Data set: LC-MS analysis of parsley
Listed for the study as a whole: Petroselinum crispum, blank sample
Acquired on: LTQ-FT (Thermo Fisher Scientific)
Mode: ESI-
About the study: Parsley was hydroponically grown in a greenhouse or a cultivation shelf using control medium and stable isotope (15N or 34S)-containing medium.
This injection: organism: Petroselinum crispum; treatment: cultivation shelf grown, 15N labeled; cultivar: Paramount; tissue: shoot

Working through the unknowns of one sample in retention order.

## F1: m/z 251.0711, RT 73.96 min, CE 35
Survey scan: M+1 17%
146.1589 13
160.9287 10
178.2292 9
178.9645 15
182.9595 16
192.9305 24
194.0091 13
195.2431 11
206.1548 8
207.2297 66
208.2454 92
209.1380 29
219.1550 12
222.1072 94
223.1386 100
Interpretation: Best ion formula, uncertain: C16H11O3-. A better scan would help confirm this.

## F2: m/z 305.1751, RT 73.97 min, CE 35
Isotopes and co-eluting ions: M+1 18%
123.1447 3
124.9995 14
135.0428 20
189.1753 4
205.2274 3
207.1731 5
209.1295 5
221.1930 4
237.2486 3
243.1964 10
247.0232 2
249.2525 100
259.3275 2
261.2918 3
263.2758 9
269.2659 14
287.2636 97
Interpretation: Composition C18H25O4-; not identified further. A better scan would help confirm this. Some main peaks are unassigned, so the spectrum may be mixed.

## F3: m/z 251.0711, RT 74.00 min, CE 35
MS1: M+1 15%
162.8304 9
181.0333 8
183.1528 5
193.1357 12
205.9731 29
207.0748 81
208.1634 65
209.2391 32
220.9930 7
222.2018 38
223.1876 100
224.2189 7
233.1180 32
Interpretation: Best ion formula, uncertain: C16H11O3-. A better scan would help confirm this.

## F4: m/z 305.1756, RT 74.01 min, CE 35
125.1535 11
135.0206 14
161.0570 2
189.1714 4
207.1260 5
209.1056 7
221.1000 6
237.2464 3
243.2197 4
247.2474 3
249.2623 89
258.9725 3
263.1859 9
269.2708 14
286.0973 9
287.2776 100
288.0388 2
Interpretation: Composition C18H25O4-; not identified further. A better scan would help confirm this. Some main peaks are unassigned, so the spectrum may be mixed.

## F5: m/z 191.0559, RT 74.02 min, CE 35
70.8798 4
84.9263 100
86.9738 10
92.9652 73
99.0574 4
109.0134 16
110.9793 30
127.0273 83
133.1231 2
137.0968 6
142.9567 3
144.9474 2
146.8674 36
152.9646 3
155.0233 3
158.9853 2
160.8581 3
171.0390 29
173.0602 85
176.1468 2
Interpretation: Best ion formula, uncertain: C7H11O6-. Some main peaks are unassigned, so the spectrum may be mixed.

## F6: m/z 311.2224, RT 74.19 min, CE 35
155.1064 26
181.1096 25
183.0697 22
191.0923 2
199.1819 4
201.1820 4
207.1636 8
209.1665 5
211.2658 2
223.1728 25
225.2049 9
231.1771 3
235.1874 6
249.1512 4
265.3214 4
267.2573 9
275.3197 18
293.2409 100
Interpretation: Best ion formula, uncertain: C18H31O4-. A better scan would help confirm this. Some main peaks are unassigned, so the spectrum may be mixed.

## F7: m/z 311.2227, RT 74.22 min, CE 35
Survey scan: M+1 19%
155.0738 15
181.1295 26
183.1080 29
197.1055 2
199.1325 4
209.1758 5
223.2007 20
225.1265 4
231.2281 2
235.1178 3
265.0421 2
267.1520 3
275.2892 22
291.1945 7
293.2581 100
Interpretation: Best ion formula, uncertain: C18H31O4-. Some main peaks are unassigned, so the spectrum may be mixed.

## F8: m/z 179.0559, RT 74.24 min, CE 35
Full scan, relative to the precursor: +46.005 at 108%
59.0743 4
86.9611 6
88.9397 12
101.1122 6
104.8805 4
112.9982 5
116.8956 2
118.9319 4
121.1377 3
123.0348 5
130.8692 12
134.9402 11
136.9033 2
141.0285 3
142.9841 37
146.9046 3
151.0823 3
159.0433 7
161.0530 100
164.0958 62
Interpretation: Best ion formula, uncertain: C6H11O6-. This ion alone may not settle the call. Some main peaks are unassigned, so the spectrum may be mixed.

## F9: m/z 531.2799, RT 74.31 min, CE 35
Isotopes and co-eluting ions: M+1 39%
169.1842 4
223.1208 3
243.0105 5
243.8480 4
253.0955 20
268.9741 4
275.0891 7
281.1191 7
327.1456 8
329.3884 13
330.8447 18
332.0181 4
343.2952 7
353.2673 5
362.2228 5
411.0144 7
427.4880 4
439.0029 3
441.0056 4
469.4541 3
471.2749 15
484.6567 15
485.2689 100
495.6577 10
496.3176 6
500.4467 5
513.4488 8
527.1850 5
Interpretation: Best ion formula, uncertain: C26H43O11-.

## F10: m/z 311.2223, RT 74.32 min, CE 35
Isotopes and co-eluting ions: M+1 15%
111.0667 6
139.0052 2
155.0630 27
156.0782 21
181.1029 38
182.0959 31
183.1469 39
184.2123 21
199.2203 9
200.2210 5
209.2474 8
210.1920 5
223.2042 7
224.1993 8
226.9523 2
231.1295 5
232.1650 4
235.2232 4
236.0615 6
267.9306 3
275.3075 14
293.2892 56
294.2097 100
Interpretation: Best ion formula, uncertain: C18H31O4-. Some main peaks are unassigned, so the spectrum may be mixed.

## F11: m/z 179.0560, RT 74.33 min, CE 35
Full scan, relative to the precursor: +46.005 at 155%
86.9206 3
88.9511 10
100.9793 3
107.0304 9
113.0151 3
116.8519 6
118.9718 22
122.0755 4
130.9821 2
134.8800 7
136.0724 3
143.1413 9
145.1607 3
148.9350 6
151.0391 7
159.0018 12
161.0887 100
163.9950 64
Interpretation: Best ion formula, uncertain: C6H11O6-. Some main peaks are unassigned, so the spectrum may be mixed.

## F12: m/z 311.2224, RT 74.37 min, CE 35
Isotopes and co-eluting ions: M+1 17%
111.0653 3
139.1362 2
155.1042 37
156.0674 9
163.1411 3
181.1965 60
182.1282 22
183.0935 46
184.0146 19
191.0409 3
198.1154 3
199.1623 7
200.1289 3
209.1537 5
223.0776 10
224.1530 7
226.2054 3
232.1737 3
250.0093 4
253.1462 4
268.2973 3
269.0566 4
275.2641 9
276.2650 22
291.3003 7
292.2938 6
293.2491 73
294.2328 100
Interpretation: Best ion formula, uncertain: C18H31O4-. Some main peaks are unassigned, so the spectrum may be mixed.

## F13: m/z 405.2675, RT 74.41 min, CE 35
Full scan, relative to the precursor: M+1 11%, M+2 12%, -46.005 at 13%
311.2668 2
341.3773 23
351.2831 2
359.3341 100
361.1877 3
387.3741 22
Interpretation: Best ion formula, uncertain: C21H41O5S-. A better scan would help confirm this. Some main peaks are unassigned, so the spectrum may be mixed.

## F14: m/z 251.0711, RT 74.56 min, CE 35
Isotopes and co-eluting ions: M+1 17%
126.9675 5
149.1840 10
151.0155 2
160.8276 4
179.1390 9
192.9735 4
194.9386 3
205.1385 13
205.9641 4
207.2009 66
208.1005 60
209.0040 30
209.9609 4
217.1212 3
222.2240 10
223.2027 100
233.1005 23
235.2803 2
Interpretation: Composition C16H11O3-; not identified further. A better scan would help confirm this.

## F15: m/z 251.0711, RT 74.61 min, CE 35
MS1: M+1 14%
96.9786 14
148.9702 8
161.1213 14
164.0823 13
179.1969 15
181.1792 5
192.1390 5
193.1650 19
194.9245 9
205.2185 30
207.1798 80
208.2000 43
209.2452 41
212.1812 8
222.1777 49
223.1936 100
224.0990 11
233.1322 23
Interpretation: Composition C16H11O3-; not identified further. A better scan would help confirm this.

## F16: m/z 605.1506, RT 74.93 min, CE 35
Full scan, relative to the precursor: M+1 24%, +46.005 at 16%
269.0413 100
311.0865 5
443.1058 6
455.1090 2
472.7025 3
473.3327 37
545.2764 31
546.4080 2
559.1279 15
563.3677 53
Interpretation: Best ion formula, uncertain: C28H29O15-. Some main peaks are unassigned, so the spectrum may be mixed.

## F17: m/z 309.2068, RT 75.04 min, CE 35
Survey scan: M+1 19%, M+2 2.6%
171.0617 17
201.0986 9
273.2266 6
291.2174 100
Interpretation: Composition C18H29O4-; not identified further. A better scan would help confirm this. Some main peaks are unassigned, so the spectrum may be mixed.

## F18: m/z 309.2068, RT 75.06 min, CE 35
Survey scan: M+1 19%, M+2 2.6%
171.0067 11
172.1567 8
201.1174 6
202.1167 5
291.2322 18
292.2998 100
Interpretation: Composition C18H29O4-; not identified further. A better scan would help confirm this. Some main peaks are unassigned, so the spectrum may be mixed.

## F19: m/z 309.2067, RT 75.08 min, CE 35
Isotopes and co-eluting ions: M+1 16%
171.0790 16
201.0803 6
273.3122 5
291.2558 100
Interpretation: Composition C18H29O4-; not identified further. A better scan would help confirm this. Some main peaks are unassigned, so the spectrum may be mixed.
